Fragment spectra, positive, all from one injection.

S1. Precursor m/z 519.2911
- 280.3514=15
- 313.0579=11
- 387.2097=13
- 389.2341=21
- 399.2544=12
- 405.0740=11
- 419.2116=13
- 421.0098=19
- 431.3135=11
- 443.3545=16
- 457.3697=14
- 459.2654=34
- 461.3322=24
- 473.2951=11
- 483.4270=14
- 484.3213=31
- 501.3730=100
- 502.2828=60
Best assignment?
Best ion formula, uncertain: C27H44NaO8+. Some main peaks are unassigned, so the spectrum may be mixed. RT 0.7 min.

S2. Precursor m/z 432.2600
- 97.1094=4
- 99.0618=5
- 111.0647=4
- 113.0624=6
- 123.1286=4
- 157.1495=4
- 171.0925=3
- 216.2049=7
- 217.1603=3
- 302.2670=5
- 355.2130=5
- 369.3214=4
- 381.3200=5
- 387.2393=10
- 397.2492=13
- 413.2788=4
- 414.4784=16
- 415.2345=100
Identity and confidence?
Neutral losses: NH3 to 415.2345, CH3NO to 387.2393. Ranked ion formulas (unconfirmed): C25H35N3NaO2+ (score 0.12, explains 39%). RT 3.3 min.

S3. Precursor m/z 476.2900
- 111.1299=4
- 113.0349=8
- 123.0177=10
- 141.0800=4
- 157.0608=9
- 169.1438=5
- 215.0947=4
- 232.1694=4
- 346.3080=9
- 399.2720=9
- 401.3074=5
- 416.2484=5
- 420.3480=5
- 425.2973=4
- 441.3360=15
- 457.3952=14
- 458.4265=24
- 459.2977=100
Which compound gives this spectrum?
Low-mass fragments fit 169.1438 C8H17N4+, 157.0608 C6H9N2O3+. RT 5.1 min.

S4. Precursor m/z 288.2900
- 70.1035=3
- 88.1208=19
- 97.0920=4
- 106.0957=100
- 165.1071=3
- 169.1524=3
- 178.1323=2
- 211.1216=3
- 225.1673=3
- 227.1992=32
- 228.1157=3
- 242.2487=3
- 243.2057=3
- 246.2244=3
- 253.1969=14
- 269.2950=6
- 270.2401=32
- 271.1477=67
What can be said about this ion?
Best ion formula, uncertain: C17H38NO2+. This scan alone may not settle the call. RT 7.4 min.

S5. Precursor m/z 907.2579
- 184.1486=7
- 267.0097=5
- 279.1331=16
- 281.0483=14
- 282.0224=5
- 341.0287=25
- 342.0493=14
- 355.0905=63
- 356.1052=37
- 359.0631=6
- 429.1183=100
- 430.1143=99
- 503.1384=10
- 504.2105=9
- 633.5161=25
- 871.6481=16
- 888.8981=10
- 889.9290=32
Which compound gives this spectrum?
Likely siloxane background ion. This scan alone may not settle the call. (p = 0.93). RT 24.2 min.

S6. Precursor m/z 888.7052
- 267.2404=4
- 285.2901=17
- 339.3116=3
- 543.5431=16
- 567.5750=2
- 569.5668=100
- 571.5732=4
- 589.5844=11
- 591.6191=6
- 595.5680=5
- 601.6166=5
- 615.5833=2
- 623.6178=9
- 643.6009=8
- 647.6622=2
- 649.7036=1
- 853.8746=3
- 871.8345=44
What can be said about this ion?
Ion C57H94NO6+, likely [M+NH4]+ of C57H90O6; structure open. Likely class: Glycerolipids. This scan alone may not settle the call. (p = 0.93). RT 25.6 min.
Peak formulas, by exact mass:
  643.6009 C43H79O3+
  569.5668 C40H73O+

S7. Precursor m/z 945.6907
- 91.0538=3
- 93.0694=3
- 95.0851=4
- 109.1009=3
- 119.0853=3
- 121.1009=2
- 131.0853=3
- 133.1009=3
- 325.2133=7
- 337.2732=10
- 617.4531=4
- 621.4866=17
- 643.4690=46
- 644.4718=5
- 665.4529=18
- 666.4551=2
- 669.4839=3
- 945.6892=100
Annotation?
Best ion formula, uncertain: C61H94NaO6+. RT 25.8 min.
Peak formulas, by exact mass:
  945.6892 precursor
  337.2732 C21H37O3+
  325.2133 C20H30NaO2+
  133.1009 C10H13+
  131.0853 C10H11+
  121.1009 C9H13+
  119.0853 C9H11+
  109.1009 C8H13+
  95.0851 C7H11+
  93.0694 C7H9+
  91.0538 C7H7+

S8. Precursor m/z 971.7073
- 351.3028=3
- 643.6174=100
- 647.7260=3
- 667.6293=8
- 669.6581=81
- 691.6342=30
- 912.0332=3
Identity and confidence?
Ion C63H96NaO6+, likely [M+Na]+ of C63H96O6; structure open. This scan alone may not settle the call. (p = 0.88). RT 26.0 min.
Peak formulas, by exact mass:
  691.6342 C46H84NaO2+
  643.6174 C47H79+

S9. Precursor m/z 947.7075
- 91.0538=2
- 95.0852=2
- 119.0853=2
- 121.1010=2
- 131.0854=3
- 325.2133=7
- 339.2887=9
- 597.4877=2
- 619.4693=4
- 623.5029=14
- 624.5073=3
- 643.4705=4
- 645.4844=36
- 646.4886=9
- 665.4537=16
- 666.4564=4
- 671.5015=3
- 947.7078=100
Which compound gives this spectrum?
Ion C61H96NaO6+, likely [M+Na]+ of C61H96O6; structure open. Likely class: Glycerolipids. (p = 0.91). RT 26.3 min.
Peak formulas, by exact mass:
  947.7078 precursor
  623.5029 C41H67O4+
  597.4877 C39H65O4+
  339.2887 C21H39O3+
  325.2133 C20H30NaO2+
  131.0854 C10H11+
  121.1010 C9H13+
  119.0853 C9H11+
  95.0852 C7H11+
  91.0538 C7H7+

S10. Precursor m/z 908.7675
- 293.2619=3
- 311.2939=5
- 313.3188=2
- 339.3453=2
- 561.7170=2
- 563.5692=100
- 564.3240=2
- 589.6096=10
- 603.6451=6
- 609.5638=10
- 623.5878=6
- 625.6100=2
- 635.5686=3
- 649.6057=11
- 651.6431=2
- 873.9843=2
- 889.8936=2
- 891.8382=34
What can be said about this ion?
Best ion formula, uncertain: C58H102NO6+. RT 27.2 min.

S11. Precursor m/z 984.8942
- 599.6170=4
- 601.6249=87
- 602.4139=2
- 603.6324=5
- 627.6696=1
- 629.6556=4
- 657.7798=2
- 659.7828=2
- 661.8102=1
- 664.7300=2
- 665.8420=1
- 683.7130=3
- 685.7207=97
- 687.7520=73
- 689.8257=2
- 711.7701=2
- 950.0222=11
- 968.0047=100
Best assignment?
Composition C63H118NO6+; not identified further. (p = 0.98). RT 29.6 min.
Peak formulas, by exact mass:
  685.7207 C48H93O+
  601.6249 C42H81O+

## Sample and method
Sample origin: Homo sapiens
Instrument: LTQ Velos ETD
Sample: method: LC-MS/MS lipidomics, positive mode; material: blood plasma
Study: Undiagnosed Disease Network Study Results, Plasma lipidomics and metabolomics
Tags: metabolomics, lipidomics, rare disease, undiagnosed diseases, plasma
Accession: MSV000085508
